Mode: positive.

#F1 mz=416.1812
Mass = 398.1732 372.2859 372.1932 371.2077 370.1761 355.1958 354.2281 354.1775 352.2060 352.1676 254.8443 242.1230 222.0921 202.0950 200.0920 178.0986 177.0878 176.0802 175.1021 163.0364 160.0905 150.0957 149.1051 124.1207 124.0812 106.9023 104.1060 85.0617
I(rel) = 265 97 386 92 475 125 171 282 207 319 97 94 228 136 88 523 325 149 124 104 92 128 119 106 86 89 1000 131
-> Tentative composition C21H26N3O6+. (p = 0.52). Eluted at 0.9 min.
Annotated peaks: 398.1732 C21H24N3O5+; 372.1932 C20H26N3O4+; 370.1761 C20H24N3O4+; 352.1676 C20H22N3O3+; 222.0921 C15H12NO+; 200.0920 C9H14NO4+; 177.0878 C6H13N2O4+; 176.0802 C9H10N3O+; 163.0364 C4H7N2O5+; 104.1060 C5H14NO+

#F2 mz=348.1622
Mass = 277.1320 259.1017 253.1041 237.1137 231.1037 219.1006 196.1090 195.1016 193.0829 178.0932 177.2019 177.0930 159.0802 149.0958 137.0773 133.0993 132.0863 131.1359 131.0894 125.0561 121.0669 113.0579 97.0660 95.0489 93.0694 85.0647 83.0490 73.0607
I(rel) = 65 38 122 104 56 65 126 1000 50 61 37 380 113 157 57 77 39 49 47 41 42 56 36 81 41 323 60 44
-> C15H26NO8+; most likely C15H22O8 as [M+NH4]+. No structure assigned. This scan alone may not settle the call. (p = 0.86). Eluted at 2.0 min.
Annotated peaks: 253.1041 C13H17O5+; 237.1137 C13H17O4+; 231.1037 C14H15O3+; 219.1006 C13H15O3+; 195.1016 C11H15O3+; 159.0802 C11H11O+; 149.0958 C10H13O+; 133.0993 C10H13+; 113.0579 C6H9O2+; 95.0489 C6H7O+; 93.0694 C7H9+; 85.0647 C5H9O+; 83.0490 C5H7O+

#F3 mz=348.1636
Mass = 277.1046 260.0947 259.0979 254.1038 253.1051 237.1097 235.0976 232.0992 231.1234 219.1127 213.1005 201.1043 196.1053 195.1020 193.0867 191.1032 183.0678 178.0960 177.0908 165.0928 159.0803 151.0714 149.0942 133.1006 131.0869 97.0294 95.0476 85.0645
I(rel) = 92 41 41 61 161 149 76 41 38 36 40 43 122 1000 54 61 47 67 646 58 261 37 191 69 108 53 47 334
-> C15H26NO8+; most likely C15H22O8 as [M+NH4]+. No structure assigned. (p = 0.90). Eluted at 2.9 min.
Annotated peaks: 277.1046 C15H17O5+; 259.0979 C15H15O4+; 254.1038 C12H16NO5+; 253.1051 C13H17O5+; 237.1097 C13H17O4+; 235.0976 C13H15O4+; 232.0992 C13H14NO3+; 195.1020 C11H15O3+; 177.0908 C11H13O2+; 159.0803 C11H11O+; 149.0942 C10H13O+; 133.1006 C10H13+; 131.0869 C10H11+; 97.0294 C5H5O2+; 95.0476 C6H7O+; 85.0645 C5H9O+

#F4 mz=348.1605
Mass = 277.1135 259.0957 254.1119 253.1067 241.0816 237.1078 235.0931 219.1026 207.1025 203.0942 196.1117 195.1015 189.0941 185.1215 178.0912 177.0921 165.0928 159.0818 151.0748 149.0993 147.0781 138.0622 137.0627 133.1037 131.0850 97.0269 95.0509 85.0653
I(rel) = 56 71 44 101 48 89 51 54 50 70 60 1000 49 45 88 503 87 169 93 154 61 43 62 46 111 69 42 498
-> C15H26NO8+; most likely C15H22O8 as [M+NH4]+. No structure assigned. This scan alone may not settle the call. (p = 0.79). Eluted at 2.3 min.
Annotated peaks: 259.0957 C15H15O4+; 253.1067 C13H17O5+; 219.1026 C13H15O3+; 207.1025 C12H15O3+; 196.1117 C14H14N+; 195.1015 C11H15O3+; 177.0921 C11H13O2+; 165.0928 C10H13O2+; 159.0818 C11H11O+; 151.0748 C9H11O2+; 131.0850 C10H11+; 97.0269 C5H5O2+; 95.0509 C6H7O+; 85.0653 C5H9O+

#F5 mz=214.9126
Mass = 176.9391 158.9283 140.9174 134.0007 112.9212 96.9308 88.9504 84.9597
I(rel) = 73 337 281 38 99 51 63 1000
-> Reads as inorganic or metal-containing ion. (p = 0.80). Eluted at 0.7 min.

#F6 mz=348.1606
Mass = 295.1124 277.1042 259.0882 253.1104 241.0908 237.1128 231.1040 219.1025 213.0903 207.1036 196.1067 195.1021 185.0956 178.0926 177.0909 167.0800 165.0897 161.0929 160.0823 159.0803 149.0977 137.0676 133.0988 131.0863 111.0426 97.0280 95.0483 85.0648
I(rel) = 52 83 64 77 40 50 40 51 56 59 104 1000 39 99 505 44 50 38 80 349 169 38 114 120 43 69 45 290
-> C15H26NO8+; most likely C15H22O8 as [M+NH4]+. No structure assigned. This scan alone may not settle the call. (p = 0.86). Eluted at 2.9 min.
Annotated peaks: 277.1042 C15H17O5+; 241.0908 C8H17O8+; 237.1128 C13H17O4+; 231.1040 C14H15O3+; 219.1025 C13H15O3+; 213.0903 C14H13O2+; 207.1036 C12H15O3+; 195.1021 C11H15O3+; 177.0909 C11H13O2+; 165.0897 C10H13O2+; 159.0803 C11H11O+; 149.0977 C10H13O+; 131.0863 C10H11+; 111.0426 C6H7O2+; 97.0280 C5H5O2+; 95.0483 C6H7O+; 85.0648 C5H9O+

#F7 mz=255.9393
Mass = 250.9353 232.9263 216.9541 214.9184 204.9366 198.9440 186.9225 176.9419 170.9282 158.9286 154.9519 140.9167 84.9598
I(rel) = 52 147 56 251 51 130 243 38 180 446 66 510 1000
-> Reads as inorganic or metal-containing ion. (p = 0.80). Eluted at 0.7 min.

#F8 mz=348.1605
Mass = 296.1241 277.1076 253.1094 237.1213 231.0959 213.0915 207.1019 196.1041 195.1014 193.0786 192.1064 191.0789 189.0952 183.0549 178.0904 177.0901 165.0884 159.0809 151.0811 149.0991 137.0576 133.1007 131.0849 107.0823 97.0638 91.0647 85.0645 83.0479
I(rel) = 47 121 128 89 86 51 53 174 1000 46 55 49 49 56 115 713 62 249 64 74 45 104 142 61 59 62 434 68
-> C15H26NO8+; most likely C15H22O8 as [M+NH4]+. No structure assigned. This scan alone may not settle the call. (p = 0.81). Eluted at 2.1 min.
Annotated peaks: 277.1076 C15H17O5+; 253.1094 C13H17O5+; 213.0915 C14H13O2+; 207.1019 C12H15O3+; 195.1014 C11H15O3+; 177.0901 C11H13O2+; 159.0809 C11H11O+; 133.1007 C10H13+; 131.0849 C10H11+; 97.0638 C6H9O+; 85.0645 C5H9O+; 83.0479 C5H7O+

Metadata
Organism or sample type: Eremophila saligna
MS platform: micrOTOF-Q II
Setting: eremean
Phylogenetic clade: ag
Material: leaf extract
Title: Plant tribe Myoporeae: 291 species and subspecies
